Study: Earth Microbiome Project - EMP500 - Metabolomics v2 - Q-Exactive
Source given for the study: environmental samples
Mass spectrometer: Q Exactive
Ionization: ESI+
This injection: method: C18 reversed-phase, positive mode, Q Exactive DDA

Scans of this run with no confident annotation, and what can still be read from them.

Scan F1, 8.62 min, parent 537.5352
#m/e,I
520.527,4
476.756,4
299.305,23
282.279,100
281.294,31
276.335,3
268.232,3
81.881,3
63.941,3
[M+H]+ of C34H68N2O2; probably N-[2-(hexadecanoylamino)ethyl]hexadecanamide, CCCCCCCCCCCCCCCC(=O)NCCNC(=O)CCCCCCCCCCCCCCC or a near isomer. Likely class: Fatty Acyls.
Ranked candidates for C34H68N2O2 [M+H]+: N-[2-(hexadecanoylamino)ethyl]hexadecanamide, CCCCCCCCCCCCCCCC(=O)NCCNC(=O)CCCCCCCCCCCCCCC: 72%; 2-hexyl-N-[2-(2-hexyldecanoylamino)ethyl]decanamide, CCCCCCCCC(CCCCCC)C(=O)NCCNC(=O)C(CCCCCC)CCCCCCCC: 4%; something else: 24%
Assigned peaks: 281.294 = C18H37N2+; 282.279 = C18H36NO+; 299.305 = C18H39N2O+

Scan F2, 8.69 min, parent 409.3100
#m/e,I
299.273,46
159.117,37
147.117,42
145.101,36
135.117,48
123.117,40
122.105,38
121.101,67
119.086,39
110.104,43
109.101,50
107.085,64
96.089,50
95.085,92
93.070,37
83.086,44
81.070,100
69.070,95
Tentative composition C28H41O2+.
Assigned peaks: 69.070 = C5H9+; 81.070 = C6H9+; 83.086 = C6H11+; 93.070 = C7H9+; 95.085 = C7H11+; 107.085 = C8H11+; 109.101 = C8H13+; 119.086 = C9H11+; 123.117 = C9H15+; 145.101 = C11H13+; 147.117 = C11H15+; 159.117 = C12H15+; 299.273 = C22H35+

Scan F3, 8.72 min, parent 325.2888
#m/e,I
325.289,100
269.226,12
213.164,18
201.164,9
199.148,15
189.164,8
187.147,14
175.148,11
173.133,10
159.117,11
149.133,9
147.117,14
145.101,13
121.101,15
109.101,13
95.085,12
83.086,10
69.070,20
Tentative composition C24H37+.
Assigned peaks: 69.070 = C5H9+; 83.086 = C6H11+; 95.085 = C7H11+; 109.101 = C8H13+; 145.101 = C11H13+; 147.117 = C11H15+; 149.133 = C11H17+; 159.117 = C12H15+; 173.133 = C13H17+; 175.148 = C13H19+; 187.147 = C14H19+; 189.164 = C14H21+; 199.148 = C15H19+; 201.164 = C15H21+; 213.164 = C16H21+; 269.226 = C20H29+ (C4H8 lost); 325.289 = C24H37+ (precursor)

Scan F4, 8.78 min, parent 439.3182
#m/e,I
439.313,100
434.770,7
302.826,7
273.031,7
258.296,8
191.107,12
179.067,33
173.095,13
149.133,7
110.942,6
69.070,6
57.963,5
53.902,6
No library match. Formula: undetermined. Fragments with one fitting formula: 149.133 C11H17+, 69.070 C5H9+.

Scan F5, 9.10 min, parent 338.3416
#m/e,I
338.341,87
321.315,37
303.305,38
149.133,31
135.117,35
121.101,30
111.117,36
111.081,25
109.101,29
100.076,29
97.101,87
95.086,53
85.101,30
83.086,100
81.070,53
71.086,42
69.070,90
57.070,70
Likely formula C22H43NO ([M+H]+, ion C22H44NO+). Likely class: Fatty Acyls.
Assigned peaks: 57.070 = C4H9+; 69.070 = C5H9+; 71.086 = C5H11+; 81.070 = C6H9+; 83.086 = C6H11+; 85.101 = C6H13+; 95.086 = C7H11+; 97.101 = C7H13+; 100.076 = C5H10NO+; 109.101 = C8H13+; 111.081 = C7H11O+; 111.117 = C8H15+; 149.133 = C11H17+; 303.305 = C22H39+ (H2O + NH3 lost); 321.315 = C22H41O+ (NH3 lost); 338.341 = C22H44NO+ (precursor)

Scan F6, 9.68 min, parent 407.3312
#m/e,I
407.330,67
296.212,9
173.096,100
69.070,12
Likely formula C29H42O ([M+H]+, ion C29H43O+).
Ranked candidates: CCCOc1ccc(C#CC=CC2CCC(CCC3CCC(CC)CC3)CC2)cc1 as [M+H]+: 27%; CCC(C=CC(C)C1CCC2C3C=CC4=CC(=O)C=CC4(C)C3CCC12C)C(C)C as [M+H]+: 3%; CCC(C=CC(C)C1CCC2C3=C(CCC21C)C1(C)CCC(O)CC1=CC3=O)C(C)C as [M+H-H2O]+: 3%; something else: 67%
Assigned peaks: 69.070 = C5H9+; 173.096 = C12H13O+; 407.330 = C29H43O+ (precursor)

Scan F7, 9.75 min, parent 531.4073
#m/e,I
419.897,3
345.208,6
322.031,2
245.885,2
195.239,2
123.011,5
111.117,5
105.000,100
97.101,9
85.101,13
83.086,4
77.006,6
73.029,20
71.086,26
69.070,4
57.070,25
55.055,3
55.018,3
[M+H]+ of C30H58O5S; probably CCCCCCCCCCCCOC(=O)CCSCCC(=O)OCCCCCCC(O)CCCCC or a near isomer. Likely class: Carboxylic acids and derivatives.
Ranked candidates for C30H58O5S [M+H]+: Didodecyl 3,3'-sulphinylbispropionate, CCCCCCCCCCCCOC(=O)CC[S+]([O-])CCC(=O)OCCCCCCCCCCCC: 30%; CCCCCCCCCCCCOC(=O)CCSCCC(=O)OCCCCCCC(O)CCCCC: 5%; CCCCCCCCCCCCOC(=O)CCSCC(O)C(=O)OCCCCCCCCCCCC: 4%; CC(C)CCCCCCCCCOC(=O)CC[S+]([O-])CCC(=O)OCCCCCCCCCC(C)C (in silico): 3%; CCCCCCCCCCCCOC(=O)CCSCCC(=O)OCCCCCCCCCCCCO (in silico): 3%; something else: 55%
Assigned peaks: 57.070 = C4H9+; 69.070 = C5H9+; 71.086 = C5H11+; 73.029 = C3H5O2+; 77.006 = C2H5OS+; 85.101 = C6H13+; 97.101 = C7H13+; 105.000 = C3H5O2S+; 111.117 = C8H15+; 123.011 = C3H7O3S+; 345.208 = C18H33O4S+

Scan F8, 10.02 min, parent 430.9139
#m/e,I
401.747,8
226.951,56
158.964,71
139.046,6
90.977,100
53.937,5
Reads as salt cluster ion (C6H6O12Na7+).

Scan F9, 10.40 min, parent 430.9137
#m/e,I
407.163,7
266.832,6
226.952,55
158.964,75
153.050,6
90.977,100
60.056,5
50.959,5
Reads as salt cluster ion (C6H6O12Na7+).

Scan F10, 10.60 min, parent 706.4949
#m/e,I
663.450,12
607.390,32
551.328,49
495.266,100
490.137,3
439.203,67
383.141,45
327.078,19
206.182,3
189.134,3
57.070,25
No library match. Formula candidates: C46H64N3O3+ 0.18. Fragments with one fitting formula: 57.070 C4H9+.

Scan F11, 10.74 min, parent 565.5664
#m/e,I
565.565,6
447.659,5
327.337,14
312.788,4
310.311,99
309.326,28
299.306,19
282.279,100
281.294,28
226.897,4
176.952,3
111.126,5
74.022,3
[M+H]+ of C36H72N2O2; probably N-[2-(hexadecanoylamino)ethyl]octadecanamide, CCCCCCCCCCCCCCCCCC(=O)NCCNC(=O)CCCCCCCCCCCCCCC or a near isomer. Likely class: Fatty Acyls.
Ranked candidates for C36H72N2O2 [M+H]+: N-[2-(hexadecanoylamino)ethyl]octadecanamide, CCCCCCCCCCCCCCCCCC(=O)NCCNC(=O)CCCCCCCCCCCCCCC: 73%; something else: 27%
Assigned peaks: 281.294 = C18H37N2+; 282.279 = C18H36NO+; 299.306 = C18H39N2O+; 309.326 = C20H41N2+; 310.311 = C20H40NO+; 327.337 = C20H43N2O+; 565.565 = C36H73N2O2+ (precursor)

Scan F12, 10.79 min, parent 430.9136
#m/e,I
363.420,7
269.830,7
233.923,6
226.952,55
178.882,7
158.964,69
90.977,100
Reads as salt cluster ion (C6H6O12Na7+).

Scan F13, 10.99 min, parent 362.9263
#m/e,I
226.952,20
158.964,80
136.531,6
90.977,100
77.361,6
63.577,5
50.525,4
Reads as salt cluster ion (C5H5O10Na6+).

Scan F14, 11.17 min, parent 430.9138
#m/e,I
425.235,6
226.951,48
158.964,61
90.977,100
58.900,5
Reads as salt cluster ion (C6H6O12Na7+).

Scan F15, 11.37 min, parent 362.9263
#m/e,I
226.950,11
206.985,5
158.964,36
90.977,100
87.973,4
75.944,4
Reads as salt cluster ion (C5H5O10Na6+).
